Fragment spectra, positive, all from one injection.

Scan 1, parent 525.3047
{94.891[1] 203.052[1][C6H12NaO6+] 250.968[1] 277.178[26][C15H26NaO3+] 300.992[1] 345.241[2][C20H34NaO3+] 347.257[11][C20H36NaO3+] 525.304[100][C26H46NaO9+ (precursor)]}
Call: Ion C26H46NaO9+, likely [M+Na]+ of C26H46O9; structure open. Class: Prenol lipids. Confidence 0.80. RT = 3.3 min.
Candidates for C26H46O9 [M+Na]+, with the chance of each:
- 0.12 C=CC(C)(CC(O)C=C(C)CCC=C(C)CCC(O)C(C)(C)O)OC1OC(CO)C(O)C(O)C1O (in silico)
- 0.88 not listed

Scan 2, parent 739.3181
{105.070[19][C8H9+] 121.065[27][C8H9O+] 133.065[19][C9H9O+] 145.101[45][C11H13+] 159.117[18][C12H15+] 173.096[83][C12H13O+] 187.112[59][C13H15O+] 205.123[30][C13H17O2+] 215.107[100][C14H15O2+] 233.117[56][C14H17O3+]}
Call: Ion formula probably C36H51O16+. Another ion of the same compound would help confirm this. Confidence 0.88. RT = 3.3 min

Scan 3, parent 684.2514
{105.070[21][C8H9+] 121.065[25][C8H9O+] 133.065[26][C9H9O+] 145.101[45][C11H13+] 159.117[17][C12H15+] 173.096[93][C12H13O+] 187.112[54][C13H15O+] 205.123[21][C13H17O2+] 215.107[100][C14H15O2+] 233.117[65][C14H17O3+]}
Call: Ion formula probably C31H42NO16+. Confidence 0.66. RT = 3.3 min

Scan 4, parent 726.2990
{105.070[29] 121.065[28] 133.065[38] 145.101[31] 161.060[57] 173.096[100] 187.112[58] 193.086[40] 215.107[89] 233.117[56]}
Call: Candidate ion formulas, none certain: C34H48NO16+ (100% of fragment height). If right, neutral C34H44O16, [M+NH4]+. Assuming C34H48NO16+: main product ions: 233.117 C14H17O3+, 215.107 C14H15O2+, 193.086 C11H13O3+, 187.112 C13H15O+, 173.096 C12H13O+, 161.060 C10H9O2+, 145.101 C11H13+, 133.065 C9H9O+, 121.065 C8H9O+, 105.070 C8H9+. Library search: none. RT = 3.4 min

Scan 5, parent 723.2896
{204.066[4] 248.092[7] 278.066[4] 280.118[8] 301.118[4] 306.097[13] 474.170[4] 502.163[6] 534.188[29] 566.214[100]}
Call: Candidate ion formulas, none certain: C39H44N2NaO10+ (97% of fragment height). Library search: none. RT = 3.4 min

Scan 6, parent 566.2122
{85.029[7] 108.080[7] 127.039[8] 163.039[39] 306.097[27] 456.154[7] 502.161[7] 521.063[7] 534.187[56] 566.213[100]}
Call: Precursor loses CH4O to 534.187. Small ions: 127.039 C6H7O3+, 108.080 C7H10N+, 85.029 C4H5O2+. Formula: undetermined. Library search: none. RT = 3.4 min

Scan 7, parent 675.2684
{138.091[26][C8H12NO+] 150.092[29][C9H12NO+] 166.087[31][C9H12NO2+] 442.184[23] 454.141[51][C26H20N3O5+] 472.151[100][C26H22N3O6+] 492.179[33] 504.177[36][C27H26N3O7+] 625.225[21] 657.257[48][C35H37N4O9+]}
Call: Ion C35H39N4O10+, likely [M+H]+ of C35H38N4O10; structure open. Class: Tetrapyrroles and derivatives. Confidence 0.90. RT = 3.4 min

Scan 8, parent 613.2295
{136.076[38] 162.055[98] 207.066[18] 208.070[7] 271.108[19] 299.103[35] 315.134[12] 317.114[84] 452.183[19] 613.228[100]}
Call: Small ions: 136.076 C8H10NO+. Possible markers: 136.076 (tyrosine immonium). Formula: undetermined. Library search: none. RT = 3.4 min

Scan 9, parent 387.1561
{93.057[2] 108.081[12][C7H10N+] 136.076[100][C8H10NO+] 164.070[5][C9H10NO2+] 172.040[11][C10H6NO2+] 204.066[31][C11H10NO3+] 355.130[14][C19H19N2O5+]}
Call: Ion C20H23N2O6+, likely [M+H]+ of C20H22N2O6; structure open. Another ion of the same compound would help confirm this. Confidence 0.83. RT = 3.4 min

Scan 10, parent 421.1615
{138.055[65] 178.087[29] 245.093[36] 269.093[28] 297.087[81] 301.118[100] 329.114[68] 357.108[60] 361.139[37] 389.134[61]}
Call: Likely metal adduct ion. Confidence 0.59. RT = 3.4 min

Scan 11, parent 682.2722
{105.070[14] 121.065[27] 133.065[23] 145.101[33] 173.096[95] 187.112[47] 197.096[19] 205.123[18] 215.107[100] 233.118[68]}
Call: Candidate ion formulas, none certain: C32H44NO15+ (100% of fragment height). If right, neutral C32H40O15, [M+NH4]+. Assuming C32H44NO15+: main product ions: 233.118 C14H17O3+, 215.107 C14H15O2+, 205.123 C13H17O2+, 197.096 C14H13O+, 187.112 C13H15O+, 173.096 C12H13O+, 145.101 C11H13+, 133.065 C9H9O+, 121.065 C8H9O+, 105.070 C8H9+. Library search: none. RT = 3.4 min

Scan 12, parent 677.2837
{172.039[4] 204.066[15][C11H10NO3+] 255.114[6][C15H15N2O2+] 259.108[49][C14H15N2O3+] 273.123[6][C15H17N2O3+] 283.107[4][C16H15N2O3+] 301.118[100][C16H17N2O4+] 309.124[3] 319.129[89][C16H19N2O5+] 337.139[12][C16H21N2O6+]}
Call: Ion formula probably C35H41N4O10+. This scan alone may not settle the call. Confidence 0.72. RT = 3.5 min

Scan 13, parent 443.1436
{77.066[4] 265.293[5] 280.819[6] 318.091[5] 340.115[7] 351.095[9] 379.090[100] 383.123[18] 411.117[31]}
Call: Precursor loses CH4O to 411.117, C2H4O2 to 383.123. Candidate ion formulas, none certain: C20H24N2NaO8+ (74% of fragment height). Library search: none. RT = 3.5 min

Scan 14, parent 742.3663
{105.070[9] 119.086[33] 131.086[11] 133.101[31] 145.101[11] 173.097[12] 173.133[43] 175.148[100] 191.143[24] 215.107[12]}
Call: Candidate ion formulas, none certain: C36H56NO15+ (95% of fragment height). If right, neutral C36H52O15, [M+NH4]+. Assuming C36H56NO15+: peaks explained: 215.107 C14H15O2+, 191.143 C13H19O+, 175.148 C13H19+, 173.133 C13H17+, 173.097 C12H13O+, 145.101 C11H13+, 133.101 C10H13+, 131.086 C10H11+, 119.086 C9H11+, 105.070 C8H9+. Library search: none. RT = 3.5 min

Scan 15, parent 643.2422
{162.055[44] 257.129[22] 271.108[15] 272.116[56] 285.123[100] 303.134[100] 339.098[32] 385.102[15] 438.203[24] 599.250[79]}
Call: Candidate ion formulas, none certain: C34H35N4O9+ (100% of fragment height). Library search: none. RT = 3.5 min

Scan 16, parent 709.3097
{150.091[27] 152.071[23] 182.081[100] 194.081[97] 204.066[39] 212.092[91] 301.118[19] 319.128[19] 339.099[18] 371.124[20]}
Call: Small ions: 152.071 C8H10NO2+, 150.091 C9H12NO+. Formula: undetermined. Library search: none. RT = 3.5 min

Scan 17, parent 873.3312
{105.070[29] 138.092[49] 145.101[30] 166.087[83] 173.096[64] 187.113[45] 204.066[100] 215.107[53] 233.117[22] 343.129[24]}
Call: Small ions: 166.087 C9H12NO2+, 145.101 C11H13+, 138.092 C8H12NO+, 105.070 C8H9+. Formula: undetermined. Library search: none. RT = 3.5 min

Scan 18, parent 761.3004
{234.074[5] 291.121[4][C14H20NaO5+] 407.165[6][C28H23O3+] 425.175[5] 543.219[12][C27H36NaO10+] 558.243[13][C28H39NaO10+•] 613.299[48][C32H46NaO10+] 657.290[34] 717.310[40][C35H50NaO14+] 761.300[100][C36H50NaO16+ (precursor)]}
Call: Ion C36H50NaO16+, likely [M+Na]+ of C36H50O16; structure open. Confidence 0.88. RT = 3.5 min

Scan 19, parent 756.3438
{105.070[24][C8H9+] 121.065[11][C8H9O+] 133.065[11][C9H9O+] 145.101[50][C11H13+] 159.117[22][C12H15+] 173.096[42][C12H13O+] 187.112[38][C13H15O+] 205.123[78][C13H17O2+] 215.107[100][C14H15O2+] 233.118[44][C14H17O3+]}
Call: Ion formula probably C36H54NO16+. Confidence 0.57. RT = 3.5 min

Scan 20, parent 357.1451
{108.081[98][C7H10N+] 138.091[8][C8H12NO+] 150.092[100][C9H12NO+] 160.040[21][C9H6NO2+] 164.071[5][C9H10NO2+] 166.087[6][C9H12NO2+] 220.061[18][C11H10NO4+] 273.160[27][C16H21N2O2+] 297.124[8][C17H17N2O3+] 301.155[41][C17H21N2O3+]}
Call: Ion formula probably C19H21N2O5+. Confidence 0.51. RT = 3.5 min

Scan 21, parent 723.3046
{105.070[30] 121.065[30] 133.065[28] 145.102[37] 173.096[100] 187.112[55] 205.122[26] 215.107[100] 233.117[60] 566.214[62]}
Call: Small ions: 145.102 C11H13+, 121.065 C8H9O+, 105.070 C8H9+. Formula: undetermined. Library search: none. RT = 3.5 min

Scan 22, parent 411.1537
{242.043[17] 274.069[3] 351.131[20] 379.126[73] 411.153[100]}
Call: Likely metal adduct ion. Confidence 0.59. RT = 3.5 min

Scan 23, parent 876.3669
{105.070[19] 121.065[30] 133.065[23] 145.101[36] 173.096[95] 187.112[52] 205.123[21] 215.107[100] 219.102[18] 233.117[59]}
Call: Small ions: 145.101 C11H13+, 121.065 C8H9O+, 105.070 C8H9+. Formula: undetermined. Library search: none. RT = 3.5 min

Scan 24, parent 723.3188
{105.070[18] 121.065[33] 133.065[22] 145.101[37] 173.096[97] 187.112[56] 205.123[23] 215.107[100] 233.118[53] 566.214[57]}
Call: Small ions: 145.101 C11H13+, 121.065 C8H9O+, 105.070 C8H9+. Formula: undetermined. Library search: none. RT = 3.5 min

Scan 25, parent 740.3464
{121.065[23][C8H9O+] 133.065[24][C9H9O+] 145.101[29][C11H13+] 173.096[84][C12H13O+] 187.112[52][C13H15O+] 205.123[29][C13H17O2+] 215.107[100][C14H15O2+] 233.118[77][C14H17O3+] 337.129[19][C17H21O7+] 355.139[17][C17H23O8+]}
Call: Ion formula probably C36H54NO15+. Confidence 0.64. RT = 3.5 min

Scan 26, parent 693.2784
{172.039[20][C10H6NO2+] 204.066[100][C11H10NO3+] 272.116[11][C15H16N2O3+•] 287.102[12][C15H15N2O4+] 300.110[28][C16H16N2O4+•] 318.122[38][C16H18N2O5+•] 339.097[13][C18H15N2O5+] 339.136[14][C22H17N3O+•] 367.130[19][C20H19N2O5+] 504.214[32][C28H30N3O6+]}
Call: Ion formula probably C35H41N4O11+. Another ion of the same compound would help confirm this. Confidence 0.60. RT = 3.6 min

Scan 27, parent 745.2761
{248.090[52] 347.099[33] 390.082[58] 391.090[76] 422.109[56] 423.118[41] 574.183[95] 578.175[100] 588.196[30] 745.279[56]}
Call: Candidate ion formulas, none certain: C43H41N2O10+ (95% of fragment height). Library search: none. RT = 3.6 min

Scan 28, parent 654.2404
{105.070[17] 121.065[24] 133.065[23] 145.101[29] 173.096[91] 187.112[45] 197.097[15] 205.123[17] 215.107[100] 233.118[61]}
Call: Candidate ion formulas, none certain: C30H40NO15+ (98% of fragment height). If right, neutral C30H36O15, [M+NH4]+. Assuming C30H40NO15+: assigned ions: 233.118 C14H17O3+, 215.107 C14H15O2+, 205.123 C13H17O2+, 197.097 C14H13O+, 187.112 C13H15O+, 173.096 C12H13O+, 145.101 C11H13+, 133.065 C9H9O+, 121.065 C8H9O+, 105.070 C8H9+. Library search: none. RT = 3.6 min

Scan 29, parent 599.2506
{162.055[35][C9H8NO2+] 257.128[18][C15H17N2O2+] 271.107[11][C15H15N2O3+] 272.115[44][C15H16N2O3+•] 285.123[98][C16H17N2O3+] 299.102[11] 303.134[100][C16H19N2O4+] 313.118[10][C17H17N2O4+] 438.203[19][C24H28N3O5+] 599.250[86][C33H35N4O7+ (precursor)]}
Call: Ion C33H35N4O7+, likely [M+H]+ of C33H34N4O7; structure open. Class: Tetrapyrroles and derivatives. Confidence 0.86. RT = 3.6 min.
Candidates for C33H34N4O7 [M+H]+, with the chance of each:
- 0.06 C=CC1=C(C)C(=Cc2[nH]c(C=C3N=C(C=C4NC(=O)C(C)=C4C4CO4)C(C)=C3CCC(=O)O)c(CCC(=O)O)c2C)NC1=O (in silico)
- 0.03 C=CC1=C(C)C(=Cc2[nH]c(C(=O)c3[nH]c(C=C4NC(=O)C(C)=C4CCC(=O)O)c(CCC(=O)O)c3C)c(C)c2C=C)NC1=O
- 0.03 C=CC1=C(C)C(=Cc2[nH]c(C(=O)c3[nH]c(C=C4NC(=O)C(C)=C4C=C)c(C)c3CCC(=O)O)c(CCC(=O)O)c2C)NC1=O
- 0.88 not listed

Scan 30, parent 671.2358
{188.034[8][C10H6NO3+] 294.100[8] 295.108[5][C17H15N2O3+] 299.101[2] 307.071[6][C17H11N2O4+] 317.114[6][C16H17N2O5+] 339.098[100][C18H15N2O5+] 367.093[24][C19H15N2O6+] 385.103[17][C19H17N2O7+] 639.210[15][C34H31N4O9+]}
Call: Ion formula probably C35H35N4O10+. Confidence 0.70. RT = 3.6 min

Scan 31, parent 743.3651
{173.096[5][C12H13O+] 174.099[2] 188.115[2] 215.108[5][C14H15O2+] 216.111[2] 233.117[3] 351.143[34][C16H24NaO7+] 529.244[2] 683.341[100][C36H52NaO11+] 743.363[51][C38H56NaO13+ (precursor)]}
Call: [M+Na]+ of C38H56O13; a weak lead is Cucurbitacin B 2-O-beta-D-glucoside, CC(=O)OC(C)(C)C=CC(=O)C(C)(O)C1C(O)CC2(C)C3CC=C4C(CC(OC5OC(CO)C(O)C(O)C5O)C(=O)C4(C)C)C3(C)C(=O)CC12C or something close to it. Class: Steroids and steroid derivatives. Confidence 0.58. RT = 3.7 min.
Candidates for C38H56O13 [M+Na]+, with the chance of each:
- 0.58 Cucurbitacin B 2-O-beta-D-glucoside, CC(=O)OC(C)(C)C=CC(=O)C(C)(O)C1C(O)CC2(C)C3CC=C4C(CC(OC5OC(CO)C(O)C(O)C5O)C(=O)C4(C)C)C3(C)C(=O)CC12C
- 0.42 not listed

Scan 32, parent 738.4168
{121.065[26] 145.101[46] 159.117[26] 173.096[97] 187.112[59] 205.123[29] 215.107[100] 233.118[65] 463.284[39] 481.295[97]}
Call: Small ions: 159.117 C12H15+, 145.101 C11H13+, 121.065 C8H9O+. Candidate ion formulas, none certain: C49H56NO5+ (96% of fragment height). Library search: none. RT = 3.7 min

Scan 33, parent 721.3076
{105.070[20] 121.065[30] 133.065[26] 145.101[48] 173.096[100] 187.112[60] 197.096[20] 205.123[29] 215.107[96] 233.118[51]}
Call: Candidate ion formulas, none certain: C36H49O15+ (98% of fragment height). If right, neutral C36H48O15, [M+H]+. Assuming C36H49O15+: fragments: 233.118 C14H17O3+, 215.107 C14H15O2+, 205.123 C13H17O2+, 197.096 C14H13O+, 187.112 C13H15O+, 173.096 C12H13O+, 145.101 C11H13+, 133.065 C9H9O+, 121.065 C8H9O+, 105.070 C8H9+. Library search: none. RT = 3.7 min

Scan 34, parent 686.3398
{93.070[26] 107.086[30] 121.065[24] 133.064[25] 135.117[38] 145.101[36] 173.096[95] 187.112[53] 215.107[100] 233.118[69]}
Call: Candidate ion formulas, none certain: C33H52NO14+ (92% of fragment height). If right, neutral C33H48O14, [M+NH4]+. Assuming C33H52NO14+: fragments: 233.118 C14H17O3+, 215.107 C14H15O2+, 187.112 C13H15O+, 173.096 C12H13O+, 145.101 C11H13+, 135.117 C10H15+, 133.064 C9H9O+, 121.065 C8H9O+, 107.086 C8H11+, 93.070 C7H9+. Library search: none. RT = 3.7 min

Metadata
Source: Cucumis melo (melon)
Acquired on: Q Exactive
Time: 5 days
Treatment: co-inoculation Pseudomonas chlororaphis 1606 + Bacillus subtilis triple mutant
Material: leaves
Data set: bacterized leaves
Accession: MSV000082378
